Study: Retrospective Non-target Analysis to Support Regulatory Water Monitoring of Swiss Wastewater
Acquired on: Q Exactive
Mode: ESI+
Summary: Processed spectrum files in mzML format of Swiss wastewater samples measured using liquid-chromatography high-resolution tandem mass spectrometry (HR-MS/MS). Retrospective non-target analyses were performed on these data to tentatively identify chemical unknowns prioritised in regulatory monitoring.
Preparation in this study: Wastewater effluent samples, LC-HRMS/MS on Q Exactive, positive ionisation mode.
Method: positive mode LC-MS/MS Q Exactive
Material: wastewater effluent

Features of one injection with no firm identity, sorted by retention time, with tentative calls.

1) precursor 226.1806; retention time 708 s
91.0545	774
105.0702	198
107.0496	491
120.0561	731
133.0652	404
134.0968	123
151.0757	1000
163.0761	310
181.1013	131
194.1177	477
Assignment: Best ion formula, uncertain: C13H24NO2+. The call may need more than this one scan.

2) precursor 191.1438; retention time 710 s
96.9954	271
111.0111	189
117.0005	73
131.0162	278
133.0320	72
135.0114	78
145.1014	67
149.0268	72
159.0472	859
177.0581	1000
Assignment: Best ion formula, uncertain: C13H19O+. Some main peaks are unassigned, so the spectrum may be mixed.

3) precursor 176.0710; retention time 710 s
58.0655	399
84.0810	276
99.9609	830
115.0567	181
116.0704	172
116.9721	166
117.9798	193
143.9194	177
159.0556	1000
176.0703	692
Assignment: Best ion formula, uncertain: C10H10NO2+. The call may need more than this one scan.

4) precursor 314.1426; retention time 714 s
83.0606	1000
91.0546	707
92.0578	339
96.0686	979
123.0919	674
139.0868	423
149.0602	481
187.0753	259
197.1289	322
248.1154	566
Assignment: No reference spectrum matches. No formula scored well. Small ions: 123.0919 C7H11N2+, 91.0546 C7H7+, 83.0606 C4H7N2+. Possible markers: 91.0546 (benzyl or tropylium).

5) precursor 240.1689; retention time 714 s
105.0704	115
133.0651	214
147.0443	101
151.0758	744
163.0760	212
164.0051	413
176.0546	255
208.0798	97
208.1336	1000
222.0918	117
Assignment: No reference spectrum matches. No formula scored well.

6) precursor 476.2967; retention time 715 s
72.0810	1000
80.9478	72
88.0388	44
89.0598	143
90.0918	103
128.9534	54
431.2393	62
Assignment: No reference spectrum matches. No formula scored well. Small ions: 90.0918 C4H12NO+, 89.0598 C4H9O2+, 72.0810 C4H10N+.

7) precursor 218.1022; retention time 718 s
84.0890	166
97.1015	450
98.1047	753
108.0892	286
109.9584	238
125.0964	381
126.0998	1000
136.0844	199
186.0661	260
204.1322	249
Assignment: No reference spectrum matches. No formula scored well.

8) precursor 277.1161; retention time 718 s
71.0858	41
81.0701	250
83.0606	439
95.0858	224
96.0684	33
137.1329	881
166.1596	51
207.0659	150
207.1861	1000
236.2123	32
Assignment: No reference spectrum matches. No formula scored well. Small ions: 95.0858 C7H11+, 83.0606 C4H7N2+, 81.0701 C6H9+.

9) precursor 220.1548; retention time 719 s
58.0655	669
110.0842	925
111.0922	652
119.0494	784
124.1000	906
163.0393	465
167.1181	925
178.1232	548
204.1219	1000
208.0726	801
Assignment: Best ion formula, uncertain: C10H22NO4+. A better scan would help confirm this. Some main peaks are unassigned, so the spectrum may be mixed.

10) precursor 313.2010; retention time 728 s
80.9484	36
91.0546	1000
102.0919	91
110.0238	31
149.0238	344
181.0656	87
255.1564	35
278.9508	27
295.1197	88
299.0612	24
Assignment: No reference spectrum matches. No formula scored well. Small ions: 102.0919 C5H12NO+, 91.0546 C7H7+. Possible markers: 91.0546 (benzyl or tropylium).

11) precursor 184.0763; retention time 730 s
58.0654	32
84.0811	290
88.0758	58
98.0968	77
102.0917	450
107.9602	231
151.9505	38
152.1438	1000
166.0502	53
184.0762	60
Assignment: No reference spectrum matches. No formula scored well. Small ions: 88.0758 C4H10NO+.

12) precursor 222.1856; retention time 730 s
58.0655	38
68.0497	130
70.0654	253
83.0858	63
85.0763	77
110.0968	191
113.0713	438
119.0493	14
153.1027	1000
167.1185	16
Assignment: Fragment formulas: 110.0968 C7H12N+, 70.0654 C4H8N+, 68.0497 C4H6N+. Ion C14H24NO+, likely [M+H]+ of C14H23NO; structure open. Some main peaks are unassigned, so the spectrum may be mixed.

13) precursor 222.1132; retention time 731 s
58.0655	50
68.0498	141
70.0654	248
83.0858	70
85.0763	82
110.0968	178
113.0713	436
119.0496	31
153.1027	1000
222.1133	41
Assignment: Best ion formula, uncertain: C12H16NO3+. The call may need more than this one scan. Some main peaks are unassigned, so the spectrum may be mixed.

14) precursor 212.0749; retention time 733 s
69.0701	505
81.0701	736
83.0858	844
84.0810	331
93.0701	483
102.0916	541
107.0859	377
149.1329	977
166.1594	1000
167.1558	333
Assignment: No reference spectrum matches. No formula scored well. Small ions: 83.0858 C6H11+, 81.0701 C6H9+, 69.0701 C5H9+.

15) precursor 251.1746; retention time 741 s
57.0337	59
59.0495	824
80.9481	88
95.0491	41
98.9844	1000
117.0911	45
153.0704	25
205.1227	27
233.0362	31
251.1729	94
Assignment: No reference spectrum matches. No formula scored well. Small ions: 59.0495 C3H7O+, 57.0337 C3H5O+.

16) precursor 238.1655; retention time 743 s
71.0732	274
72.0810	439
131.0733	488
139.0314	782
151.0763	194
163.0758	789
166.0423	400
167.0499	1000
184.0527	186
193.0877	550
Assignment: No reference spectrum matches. No formula scored well. Small ions: 72.0810 C4H10N+.

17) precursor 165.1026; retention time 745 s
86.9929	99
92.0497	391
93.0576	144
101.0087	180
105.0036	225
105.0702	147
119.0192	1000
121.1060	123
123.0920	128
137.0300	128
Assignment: Fragments: 123.0920 C7H11N2+, 105.0702 C8H9+, 92.0497 C6H6N+. The ion is C9H13N2O+.

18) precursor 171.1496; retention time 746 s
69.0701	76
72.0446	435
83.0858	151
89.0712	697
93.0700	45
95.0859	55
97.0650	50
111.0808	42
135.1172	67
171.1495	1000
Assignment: Ion C9H19N2O+, likely [M+H]+ of C9H18N2O; structure open. (p = 0.86).
Possible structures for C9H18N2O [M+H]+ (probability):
  3-Cyclohexyl-1,1-dimethylurea, CN(C)C(=O)NC1CCCCC1: 0.46
  other: 0.54

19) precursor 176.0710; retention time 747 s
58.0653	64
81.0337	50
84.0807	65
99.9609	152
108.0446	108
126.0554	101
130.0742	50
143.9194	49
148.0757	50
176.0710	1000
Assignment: The ion is C10H10NO2+. A better scan would help confirm this.

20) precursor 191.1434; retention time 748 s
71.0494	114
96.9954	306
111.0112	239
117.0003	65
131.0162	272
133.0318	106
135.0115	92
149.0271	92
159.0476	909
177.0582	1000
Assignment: Best ion formula, uncertain: C13H19O+. Some main peaks are unassigned, so the spectrum may be mixed.

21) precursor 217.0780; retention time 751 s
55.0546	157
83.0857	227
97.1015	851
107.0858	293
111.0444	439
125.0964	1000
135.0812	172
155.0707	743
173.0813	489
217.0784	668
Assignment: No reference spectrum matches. No formula scored well. Small ions: 155.0707 C8H11O3+.

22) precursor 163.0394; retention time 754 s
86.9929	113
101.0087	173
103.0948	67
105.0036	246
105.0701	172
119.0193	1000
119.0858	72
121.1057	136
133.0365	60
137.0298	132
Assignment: Best ion formula, uncertain: C9H7O3+. The call may need more than this one scan. Some main peaks are unassigned, so the spectrum may be mixed.

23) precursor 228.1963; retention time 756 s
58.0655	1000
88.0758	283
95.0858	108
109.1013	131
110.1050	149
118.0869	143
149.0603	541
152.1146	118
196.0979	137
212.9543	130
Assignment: The ion is C13H26NO2+. A better scan would help confirm this. (p = 0.96)

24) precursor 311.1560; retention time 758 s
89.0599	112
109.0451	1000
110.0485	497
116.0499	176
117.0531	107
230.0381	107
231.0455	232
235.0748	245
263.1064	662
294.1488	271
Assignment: Main product ions: 116.0499 C8H6N+, 109.0451 C7H6F+. [M+H]+ of C19H19FN2O, probably N-desmethyl-citalopram, CNCCCC1(c2ccc(F)cc2)OCc2cc(C#N)ccc21. Some main peaks are unassigned, so the spectrum may be mixed.

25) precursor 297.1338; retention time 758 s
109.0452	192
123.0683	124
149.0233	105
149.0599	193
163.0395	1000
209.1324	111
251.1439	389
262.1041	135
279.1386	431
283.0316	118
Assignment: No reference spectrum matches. No formula scored well. Small ions: 149.0233 C8H5O3+.

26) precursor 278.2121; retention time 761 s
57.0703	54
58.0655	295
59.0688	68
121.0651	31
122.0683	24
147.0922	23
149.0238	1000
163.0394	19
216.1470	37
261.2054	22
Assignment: Fragments: 58.0655 C3H8N+, 57.0703 C4H9+. The ion is C17H28NO2+. Some main peaks are unassigned, so the spectrum may be mixed.

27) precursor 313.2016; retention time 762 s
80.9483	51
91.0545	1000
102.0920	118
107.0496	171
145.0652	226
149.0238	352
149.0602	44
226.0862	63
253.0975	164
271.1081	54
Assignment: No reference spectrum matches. No formula scored well. Small ions: 107.0496 C7H7O+, 102.0920 C5H12NO+, 91.0545 C7H7+. Possible markers: 91.0545 (benzyl or tropylium).

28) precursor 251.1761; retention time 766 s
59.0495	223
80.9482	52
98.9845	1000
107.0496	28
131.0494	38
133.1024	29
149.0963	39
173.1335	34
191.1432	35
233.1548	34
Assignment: Best ion formula, uncertain: C14H23N2O2+. The call may need more than this one scan. Some main peaks are unassigned, so the spectrum may be mixed.

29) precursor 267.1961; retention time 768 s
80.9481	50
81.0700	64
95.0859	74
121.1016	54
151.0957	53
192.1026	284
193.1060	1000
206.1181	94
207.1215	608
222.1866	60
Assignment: Best ion formula, uncertain: C16H27O3+. The call may need more than this one scan. Some main peaks are unassigned, so the spectrum may be mixed.

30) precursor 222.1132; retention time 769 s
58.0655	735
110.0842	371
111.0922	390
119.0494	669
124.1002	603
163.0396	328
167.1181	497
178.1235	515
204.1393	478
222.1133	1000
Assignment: Ion C12H16NO3+, likely [M+H]+ of C12H15NO3; structure open. A better scan would help confirm this. (p = 0.75)
